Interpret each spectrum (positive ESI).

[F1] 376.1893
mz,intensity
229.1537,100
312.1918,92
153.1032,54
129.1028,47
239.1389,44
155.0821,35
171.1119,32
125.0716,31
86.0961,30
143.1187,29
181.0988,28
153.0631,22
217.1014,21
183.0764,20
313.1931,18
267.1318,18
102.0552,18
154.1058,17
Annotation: Ion C19H26N3O5+, likely [M+H]+ of C19H25N3O5; structure open. This scan alone may not settle the call. Elutes at 115 s.
Peak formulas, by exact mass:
  86.0961: C5H12N+
  102.0552: C4H8NO2+
  125.0716: C6H9N2O+
  129.1028: C6H13N2O+
  143.1187: C7H15N2O+
  153.1032: C8H13N2O+
  155.0821: C7H11N2O2+
  171.1119: C8H15N2O2+
  181.0988: C9H13N2O2+
  183.0764: C8H11N2O3+
  217.1014: C17H13+
  229.1537: C11H21N2O3+
  239.1389: C12H19N2O3+
  267.1318: C13H19N2O4+
Ranked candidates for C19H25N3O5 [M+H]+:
  Pro-Tyr-Pro, O=C(NC(Cc1ccc(O)cc1)C(=O)N1CCCC1C(=O)O)C1CCCN1, p=0.45
  Tyr-Pro-Pro, NC(Cc1ccc(O)cc1)C(=O)N1CCCC1C(=O)N1CCCC1C(=O)O, p=0.06
  something else, p=0.49

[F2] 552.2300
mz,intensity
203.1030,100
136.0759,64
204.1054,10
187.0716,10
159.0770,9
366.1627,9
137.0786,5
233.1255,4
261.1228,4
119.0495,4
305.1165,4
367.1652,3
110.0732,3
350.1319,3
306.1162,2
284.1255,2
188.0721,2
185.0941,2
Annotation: Tentatively CC(NC(=O)C(N)CC(=O)O)C(=O)NC(Cc1ccc(O)cc1)C(=O)N1CCCC1C(=O)NC(CO)C(=O)O or a related isomer (C24H33N5O10, [M+H]+). Likely class: Polypeptides. Elutes at 116 s.
Peak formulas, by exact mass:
  136.0759: C8H10NO+
  159.0770: C6H11N2O3+
  187.0716: C7H11N2O4+
  203.1030: C8H15N2O4+
  233.1255: C8H17N4O4+
Ranked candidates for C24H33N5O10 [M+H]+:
  CC(NC(=O)C(N)CC(=O)O)C(=O)NC(Cc1ccc(O)cc1)C(=O)N1CCCC1C(=O)NC(CO)C(=O)O, p=0.54
  something else, p=0.46

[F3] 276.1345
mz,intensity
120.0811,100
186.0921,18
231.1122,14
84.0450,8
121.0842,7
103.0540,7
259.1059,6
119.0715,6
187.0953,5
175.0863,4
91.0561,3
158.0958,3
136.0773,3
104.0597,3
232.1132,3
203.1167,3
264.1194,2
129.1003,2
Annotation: Tentatively Cyclo(S-Phe-S-Gln), NC(=O)CCC1NC(=O)C(Cc2ccccc2)NC1=O or a related isomer (C14H17N3O3, [M+H]+). Likely class: Carboxylic acids and derivatives. Elutes at 118 s.
Peak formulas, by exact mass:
  84.0450: C4H6NO+
  103.0540: C8H7+
  119.0715: C5H11O3+
  120.0811: C8H10N+
  186.0921: C12H12NO+ (C2H6N2O2 lost)
  231.1122: C13H15N2O2+ (CH3NO lost)
  259.1059: C14H15N2O3+ (NH3 lost)
Ranked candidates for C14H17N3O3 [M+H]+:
  Cyclo(S-Phe-S-Gln), NC(=O)CCC1NC(=O)C(Cc2ccccc2)NC1=O, p=0.64
  something else, p=0.36

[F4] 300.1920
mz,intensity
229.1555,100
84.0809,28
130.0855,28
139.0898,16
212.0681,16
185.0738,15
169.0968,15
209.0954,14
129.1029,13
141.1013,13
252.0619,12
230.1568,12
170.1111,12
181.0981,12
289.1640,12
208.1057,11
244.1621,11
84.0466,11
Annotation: Ion C14H26N3O4+, likely [M+H]+ of C14H25N3O4; structure open. This scan alone may not settle the call. Elutes at 118 s.
Peak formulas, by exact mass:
  84.0809: C5H10N+
  129.1029: C6H13N2O+
  130.0855: C6H12NO2+
  141.1013: C7H13N2O+
  169.0968: C8H13N2O2+
  181.0981: C9H13N2O2+
  229.1555: C11H21N2O3+ (C3H5NO lost)
Ranked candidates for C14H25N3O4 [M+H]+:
  Ala-Pro-Ile, CCC(C)C(NC(=O)C1CCCN1C(=O)C(C)N)C(=O)O, p=0.23
  Ala-Pro-Leu, CC(C)CC(NC(=O)C1CCCN1C(=O)C(C)N)C(=O)O, p=0.09
  something else, p=0.68

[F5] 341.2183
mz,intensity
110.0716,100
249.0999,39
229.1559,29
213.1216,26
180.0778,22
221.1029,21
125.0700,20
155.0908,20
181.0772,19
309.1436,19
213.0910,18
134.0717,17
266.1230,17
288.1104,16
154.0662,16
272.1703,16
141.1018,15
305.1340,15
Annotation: Not annotated. Elutes at 122 s.

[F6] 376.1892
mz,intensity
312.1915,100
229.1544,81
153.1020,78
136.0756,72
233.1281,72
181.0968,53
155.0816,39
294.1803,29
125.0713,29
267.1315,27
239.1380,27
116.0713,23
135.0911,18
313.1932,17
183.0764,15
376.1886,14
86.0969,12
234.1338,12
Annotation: Best ion formula, uncertain: C19H26N3O5+. This scan alone may not settle the call. Elutes at 124 s.
Peak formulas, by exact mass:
  86.0969: C5H12N+
  116.0713: C5H10NO2+
  125.0713: C6H9N2O+
  135.0911: C8H11N2+
  136.0756: C8H10NO+
  153.1020: C8H13N2O+
  155.0816: C7H11N2O2+
  181.0968: C9H13N2O2+
  183.0764: C8H11N2O3+
  229.1544: C11H21N2O3+
  233.1281: C13H17N2O2+
  239.1380: C12H19N2O3+
  267.1315: C13H19N2O4+
  294.1803: C15H24N3O3+ (C4H2O2 lost)
  376.1886: C19H26N3O5+ precursor

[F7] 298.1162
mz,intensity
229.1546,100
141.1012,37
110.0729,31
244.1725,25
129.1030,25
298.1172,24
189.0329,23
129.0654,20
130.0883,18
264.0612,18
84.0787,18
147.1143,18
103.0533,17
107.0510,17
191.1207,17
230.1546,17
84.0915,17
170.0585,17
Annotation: The ion is C14H17N3NaO3+. Another ion of the same compound would help confirm this. Elutes at 125 s.

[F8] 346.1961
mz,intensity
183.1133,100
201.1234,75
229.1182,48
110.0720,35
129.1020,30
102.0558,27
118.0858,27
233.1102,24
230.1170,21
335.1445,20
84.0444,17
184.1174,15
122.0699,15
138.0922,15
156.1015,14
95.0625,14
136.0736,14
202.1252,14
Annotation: Best ion formula, uncertain: C15H28N3O6+. Elutes at 129 s.
Peak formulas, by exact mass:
  84.0444: C4H6NO+
  102.0558: C4H8NO2+
  110.0720: C5H8N3+
  118.0858: C5H12NO2+
  122.0699: C6H8N3+
  129.1020: C6H13N2O+
  138.0922: C8H12NO+
  156.1015: C8H14NO2+
  183.1133: C9H15N2O2+
  201.1234: C9H17N2O3+
  229.1182: C10H17N2O4+
  230.1170: C14H16NO2+
Ranked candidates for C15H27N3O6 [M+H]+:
  Glu-Val-Val, CC(C)C(NC(=O)C(NC(=O)C(N)CCC(=O)O)C(C)C)C(=O)O, p=0.19
  Leu-Asp-Val, CC(C)CC(N)C(=O)NC(CC(=O)O)C(=O)NC(C(=O)O)C(C)C, p=0.08
  Asp-Ile-Val, CCC(C)C(NC(=O)C(N)CC(=O)O)C(=O)NC(C(=O)O)C(C)C, p=0.04
  Ile-Asp-Val, CCC(C)C(N)C(=O)NC(CC(=O)O)C(=O)NC(C(=O)O)C(C)C, p=0.04
  something else, p=0.65

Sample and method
Source given for the study: environmental samples
Mass spectrometer: maXis
Preparation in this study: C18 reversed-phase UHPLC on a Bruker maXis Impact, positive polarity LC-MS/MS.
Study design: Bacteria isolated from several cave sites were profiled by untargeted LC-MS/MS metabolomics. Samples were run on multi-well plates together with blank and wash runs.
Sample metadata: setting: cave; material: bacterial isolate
Data set: Cave Bacteria Metabolic Profiling
Tags: Cave Bacteria
MassIVE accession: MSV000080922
